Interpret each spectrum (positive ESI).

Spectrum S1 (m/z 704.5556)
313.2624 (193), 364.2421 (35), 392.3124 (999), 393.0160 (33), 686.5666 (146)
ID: Best ion formula, uncertain: C39H79NO7P+. A better scan would help confirm this. tR 60.8 min.

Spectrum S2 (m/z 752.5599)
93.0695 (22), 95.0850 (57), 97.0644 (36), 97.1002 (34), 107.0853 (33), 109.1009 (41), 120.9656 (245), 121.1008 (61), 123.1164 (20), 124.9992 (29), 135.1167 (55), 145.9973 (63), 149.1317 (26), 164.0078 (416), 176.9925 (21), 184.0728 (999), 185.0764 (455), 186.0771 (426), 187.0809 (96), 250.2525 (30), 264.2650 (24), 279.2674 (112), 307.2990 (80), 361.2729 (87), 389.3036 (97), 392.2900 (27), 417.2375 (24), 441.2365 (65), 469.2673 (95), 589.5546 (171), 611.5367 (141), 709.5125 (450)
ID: Small ions: 135.1167 C10H15+, 121.1008 C9H13+, 95.0850 C7H11+. tR 61.2 min.

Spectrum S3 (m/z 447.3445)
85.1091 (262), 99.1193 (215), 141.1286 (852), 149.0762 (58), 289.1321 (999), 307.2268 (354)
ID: Best ion formula, uncertain: C28H47O4+. Some main peaks are unassigned, so the spectrum may be mixed. tR 61.3 min.

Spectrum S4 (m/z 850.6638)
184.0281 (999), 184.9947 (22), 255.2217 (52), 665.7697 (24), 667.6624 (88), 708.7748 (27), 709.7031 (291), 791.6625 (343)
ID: Best ion formula, uncertain: C50H93NO7P+. A better scan would help confirm this. tR 60.8 min.

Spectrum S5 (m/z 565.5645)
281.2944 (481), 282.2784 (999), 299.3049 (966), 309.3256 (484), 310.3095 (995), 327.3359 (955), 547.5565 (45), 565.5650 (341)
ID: Main product ions: 310.3095 C20H40NO+, 299.3049 C18H39N2O+, 282.2784 C18H36NO+. Likely N-[2-(hexadecanoylamino)ethyl]octadecanamide, CCCCCCCCCCCCCCCCCC(=O)NCCNC(=O)CCCCCCCCCCCCCCC or a close isomer (C36H72N2O2, [M+H]+). tR 61.1 min.
Ranked candidates for C36H72N2O2 [M+H]+: N-[2-(hexadecanoylamino)ethyl]octadecanamide, CCCCCCCCCCCCCCCCCC(=O)NCCNC(=O)CCCCCCCCCCCCCCC 73%; none of these 27%

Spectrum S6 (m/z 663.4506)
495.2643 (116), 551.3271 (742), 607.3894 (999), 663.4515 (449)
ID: Fragment formulas: 607.3894 C38H56O4P+, 551.3271 C34H48O4P+, 495.2643 C30H40O4P+. Likely Tris(2,4-di-tert-butylphenyl)phosphate, CC(C)(C)c1ccc(OP(=O)(Oc2ccc(C(C)(C)C)cc2C(C)(C)C)Oc2ccc(C(C)(C)C)cc2C(C)(C)C)c(C(C)(C)C)c1 (C42H63O4P, [M+H]+). Likely class: Organic phosphoric acids and derivatives. tR 61.3 min.
Ranked candidates for C42H63O4P [M+H]+: Tris(2,4-di-tert-butylphenyl)phosphate, CC(C)(C)c1ccc(OP(=O)(Oc2ccc(C(C)(C)C)cc2C(C)(C)C)Oc2ccc(C(C)(C)C)cc2C(C)(C)C)c(C(C)(C)C)c1 78%; none of these 22%

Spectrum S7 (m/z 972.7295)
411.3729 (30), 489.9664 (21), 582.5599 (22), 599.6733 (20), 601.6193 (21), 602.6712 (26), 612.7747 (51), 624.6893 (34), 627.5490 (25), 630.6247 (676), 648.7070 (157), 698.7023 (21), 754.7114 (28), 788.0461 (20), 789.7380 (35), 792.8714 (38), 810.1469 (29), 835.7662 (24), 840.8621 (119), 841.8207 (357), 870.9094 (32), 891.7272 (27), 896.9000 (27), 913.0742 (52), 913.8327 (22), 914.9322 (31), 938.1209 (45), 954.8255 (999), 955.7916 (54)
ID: Best ion formula, uncertain: C54H102NO13+. Some main peaks are unassigned, so the spectrum may be mixed. tR 60.7 min.

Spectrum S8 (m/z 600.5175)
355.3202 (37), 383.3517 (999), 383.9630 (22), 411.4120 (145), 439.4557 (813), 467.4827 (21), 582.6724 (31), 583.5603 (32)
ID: C35H70NO6+; most likely C35H66O6 as [M+NH4]+. No structure assigned. A better scan would help confirm this. tR 60.8 min.

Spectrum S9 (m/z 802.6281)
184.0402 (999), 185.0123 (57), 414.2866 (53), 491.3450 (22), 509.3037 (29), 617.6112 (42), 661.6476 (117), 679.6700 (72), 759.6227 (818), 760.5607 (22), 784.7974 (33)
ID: Ion formula C45H89NO8P+; adduct and structure open. A better scan would help confirm this. tR 61.1 min.

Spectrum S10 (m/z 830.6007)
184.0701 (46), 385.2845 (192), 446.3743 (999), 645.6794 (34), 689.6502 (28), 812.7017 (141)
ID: Best ion formula, uncertain: C49H85NO7P+. A better scan would help confirm this. tR 61.3 min.

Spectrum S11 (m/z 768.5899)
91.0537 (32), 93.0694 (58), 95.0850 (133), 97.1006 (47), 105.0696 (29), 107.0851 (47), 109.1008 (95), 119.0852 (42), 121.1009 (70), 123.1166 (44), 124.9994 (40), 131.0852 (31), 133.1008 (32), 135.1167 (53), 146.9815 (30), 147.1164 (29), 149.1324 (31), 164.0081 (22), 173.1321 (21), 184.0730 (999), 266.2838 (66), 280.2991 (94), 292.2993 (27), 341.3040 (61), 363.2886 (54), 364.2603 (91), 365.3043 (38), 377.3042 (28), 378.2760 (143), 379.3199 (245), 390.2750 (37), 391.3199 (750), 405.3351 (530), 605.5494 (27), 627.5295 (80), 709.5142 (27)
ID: Assigned ions: 391.3199 C25H43O3+, 184.0730 C5H15NO4P+. Best ion formula, uncertain: C44H83NO7P+. Likely class: Glycerophospholipids. tR 61.0 min.

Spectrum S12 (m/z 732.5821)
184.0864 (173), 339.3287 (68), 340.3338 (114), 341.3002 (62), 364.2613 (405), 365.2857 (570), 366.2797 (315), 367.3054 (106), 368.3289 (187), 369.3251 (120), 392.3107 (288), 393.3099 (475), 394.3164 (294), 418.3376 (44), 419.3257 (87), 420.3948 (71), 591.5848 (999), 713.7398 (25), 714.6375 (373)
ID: Best ion formula, uncertain: C41H83NO7P+. A better scan would help confirm this. tR 61.2 min.

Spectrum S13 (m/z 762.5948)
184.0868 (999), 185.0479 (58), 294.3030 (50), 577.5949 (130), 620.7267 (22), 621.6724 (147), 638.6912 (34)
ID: Best ion formula, uncertain: C42H85NO8P+. A better scan would help confirm this. tR 60.7 min.

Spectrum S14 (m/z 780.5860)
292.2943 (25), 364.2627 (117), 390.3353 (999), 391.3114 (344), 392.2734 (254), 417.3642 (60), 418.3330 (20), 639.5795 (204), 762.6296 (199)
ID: Ion formula C45H83NO7P+; adduct and structure open. Likely class: Glycerophospholipids. A better scan would help confirm this. tR 60.6 min.

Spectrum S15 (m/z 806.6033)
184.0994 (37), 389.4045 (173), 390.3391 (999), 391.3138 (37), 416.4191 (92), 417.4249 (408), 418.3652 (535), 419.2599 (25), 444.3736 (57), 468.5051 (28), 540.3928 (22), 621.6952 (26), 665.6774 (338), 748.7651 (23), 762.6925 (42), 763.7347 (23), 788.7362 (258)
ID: Tentatively the lipid PE 42:4 (C47H86NO8P, [M+H-H2O]+). tR 60.8 min.

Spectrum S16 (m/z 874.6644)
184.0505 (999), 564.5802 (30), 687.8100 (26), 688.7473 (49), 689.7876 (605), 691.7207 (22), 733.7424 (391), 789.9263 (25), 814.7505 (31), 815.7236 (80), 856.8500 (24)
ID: Best ion formula, uncertain: C52H93NO7P+. A better scan would help confirm this. tR 61.1 min.

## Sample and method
Organism or sample type: Homo sapiens
MS platform: LTQ Orbitrap Velos
Material: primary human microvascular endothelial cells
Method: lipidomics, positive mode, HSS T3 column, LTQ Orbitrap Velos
Time: 0 h
Treatment: icMERS-CoV infection
Extract: MPLEx chloroform phase (lipids)
Data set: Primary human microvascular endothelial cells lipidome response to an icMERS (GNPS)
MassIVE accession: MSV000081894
